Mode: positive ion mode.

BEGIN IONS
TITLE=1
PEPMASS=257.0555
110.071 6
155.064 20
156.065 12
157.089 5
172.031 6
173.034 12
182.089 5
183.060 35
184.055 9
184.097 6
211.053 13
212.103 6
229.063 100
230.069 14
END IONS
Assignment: Tentative composition C13H9N2O4+. Observed at 3.2 min.
Fragment ions: m/z 173.034 C9H5N2O2+ | m/z 211.053 C12H7N2O2+ | m/z 229.063 C12H9N2O3+

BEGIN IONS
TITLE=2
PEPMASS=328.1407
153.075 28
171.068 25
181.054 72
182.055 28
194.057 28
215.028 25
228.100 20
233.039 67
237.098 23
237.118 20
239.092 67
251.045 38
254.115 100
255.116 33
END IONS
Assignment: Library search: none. No confident formula. Observed at 3.4 min.

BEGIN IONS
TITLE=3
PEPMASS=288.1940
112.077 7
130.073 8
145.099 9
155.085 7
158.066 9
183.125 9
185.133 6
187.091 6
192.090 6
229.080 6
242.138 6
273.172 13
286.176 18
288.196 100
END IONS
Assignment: Tentative composition C13H26N3O4+. This scan alone may not settle the call. Observed at 3.2 min.

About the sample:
Source given for the study: animalia
Acquired on: maXis
Preparation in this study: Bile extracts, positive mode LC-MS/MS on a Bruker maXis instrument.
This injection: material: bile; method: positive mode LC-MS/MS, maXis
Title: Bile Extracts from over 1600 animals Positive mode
